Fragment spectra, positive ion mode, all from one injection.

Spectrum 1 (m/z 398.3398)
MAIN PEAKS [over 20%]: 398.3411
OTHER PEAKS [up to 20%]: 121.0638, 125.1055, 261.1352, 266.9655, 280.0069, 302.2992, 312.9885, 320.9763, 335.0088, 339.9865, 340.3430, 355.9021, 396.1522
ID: Best ion formula, uncertain: C27H44NO+. A better scan would help confirm this. Much of the strong signal is not assigned to this ion. Eluted at 40.9 min.

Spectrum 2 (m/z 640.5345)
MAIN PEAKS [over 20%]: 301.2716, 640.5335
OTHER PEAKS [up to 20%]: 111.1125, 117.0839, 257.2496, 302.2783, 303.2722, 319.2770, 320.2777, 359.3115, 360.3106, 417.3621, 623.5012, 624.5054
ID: Best ion formula, uncertain: C34H74NO9+. (p = 0.66). Eluted at 34.9 min.
Peak formulas, by exact mass: 301.2716 = C18H37O3+ | 623.5012 = C34H71O9+ loss of NH3 | 624.5054 = C33H70NO9+ loss of CH4 | 640.5335 = precursor

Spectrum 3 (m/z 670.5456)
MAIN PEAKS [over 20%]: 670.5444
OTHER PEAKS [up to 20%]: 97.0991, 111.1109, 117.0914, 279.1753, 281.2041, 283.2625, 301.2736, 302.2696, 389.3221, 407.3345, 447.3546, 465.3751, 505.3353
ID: Fragments with one fitting formula: 97.0991 C7H13+. Candidate ion formulas, none certain: C39H77NO5P+ (88% of fragment height). Eluted at 33.4 min.

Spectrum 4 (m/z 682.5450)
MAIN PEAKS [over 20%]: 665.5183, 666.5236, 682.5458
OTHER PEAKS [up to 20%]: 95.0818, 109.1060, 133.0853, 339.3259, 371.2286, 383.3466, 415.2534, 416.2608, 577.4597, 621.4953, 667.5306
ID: Likely formula C36H72O10 ([M+NH4]+, ion C36H76NO10+). (p = 0.83). Eluted at 33.1 min.
Peak formulas, by exact mass: 339.3259 = C22H43O2+ | 415.2534 = C18H39O10+ | 577.4597 = C32H65O8+ loss of C4H11NO2 | 621.4953 = C34H69O9+ loss of C2H7NO | 665.5183 = C36H73O10+ loss of NH3 | 682.5458 = precursor
Possible structures for C36H72O10 [M+NH4]+ (probability): 0.45 CCCCCCCCC=CCCCCCCCCOCCOCCOCCOCCOCCOCCOCCOCCOCCO | 0.04 CCCCCCCCCCCCCCCCCCCC(=O)OCCOCCOCCOCCOCCOCCOCCOCCO (in silico) | 0.51 not listed

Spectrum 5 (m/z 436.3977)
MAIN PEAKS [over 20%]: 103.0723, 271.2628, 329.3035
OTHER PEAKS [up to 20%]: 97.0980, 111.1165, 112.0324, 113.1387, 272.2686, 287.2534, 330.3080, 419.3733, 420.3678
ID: Best ion formula, uncertain: C24H54NO5+. Much of the strong signal is not assigned to this ion. Eluted at 33.9 min.

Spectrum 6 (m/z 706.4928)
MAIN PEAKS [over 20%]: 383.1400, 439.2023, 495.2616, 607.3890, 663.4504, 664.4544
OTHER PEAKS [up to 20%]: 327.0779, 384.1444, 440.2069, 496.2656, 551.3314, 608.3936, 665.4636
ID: Candidate ion formulas, none certain: C37H73NO9P+ (98% of fragment height). Eluted at 34.1 min.

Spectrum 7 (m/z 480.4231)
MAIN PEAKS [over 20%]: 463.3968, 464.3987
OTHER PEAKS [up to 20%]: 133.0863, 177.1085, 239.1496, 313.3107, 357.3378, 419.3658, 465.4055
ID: Precursor loses NH3 to 463.3968. Eluted at 33.2 min.

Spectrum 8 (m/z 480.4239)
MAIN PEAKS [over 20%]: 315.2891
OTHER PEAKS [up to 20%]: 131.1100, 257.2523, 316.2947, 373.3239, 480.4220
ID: Best ion formula, uncertain: C26H58NO6+. Much of the strong signal is not assigned to this ion. Eluted at 33.4 min.

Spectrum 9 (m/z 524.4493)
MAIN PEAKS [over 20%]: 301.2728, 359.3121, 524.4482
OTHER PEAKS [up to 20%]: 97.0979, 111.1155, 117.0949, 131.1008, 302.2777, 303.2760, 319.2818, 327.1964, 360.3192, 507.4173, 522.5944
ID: Best ion formula, uncertain: C28H62NO7+. Much of the strong signal is not assigned to this ion. Eluted at 33.0 min.

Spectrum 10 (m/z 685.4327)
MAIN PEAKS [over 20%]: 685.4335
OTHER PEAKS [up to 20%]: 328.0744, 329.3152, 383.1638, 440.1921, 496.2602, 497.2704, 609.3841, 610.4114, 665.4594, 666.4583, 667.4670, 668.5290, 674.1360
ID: Best ion formula, uncertain: C42H63NaO4P+. This ion alone may not settle the call. Eluted at 34.1 min.

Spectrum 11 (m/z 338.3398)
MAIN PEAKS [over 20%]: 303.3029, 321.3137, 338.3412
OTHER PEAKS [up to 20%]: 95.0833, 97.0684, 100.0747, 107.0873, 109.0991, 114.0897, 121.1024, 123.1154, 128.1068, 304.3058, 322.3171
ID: Likely formula C22H43NO ([M+H]+, ion C22H44NO+). (p = 0.85). Eluted at 34.2 min.
Peak formulas, by exact mass: 95.0833 = C7H11+ | 100.0747 = C5H10NO+ | 109.0991 = C8H13+ | 114.0897 = C6H12NO+ | 121.1024 = C9H13+ | 123.1154 = C9H15+ | 128.1068 = C7H14NO+ | 303.3029 = C22H39+ loss of H2O + NH3 | 321.3137 = C22H41O+ loss of NH3 | 338.3412 = precursor

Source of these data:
Organism or sample type: Bacillus axarquiensis
Acquired on: micrOTOF-Q II
Medium: A1 liquid medium
Extract: ethyl acetate
Material: bacterial culture extract
Insecticidal activity class: C
Method: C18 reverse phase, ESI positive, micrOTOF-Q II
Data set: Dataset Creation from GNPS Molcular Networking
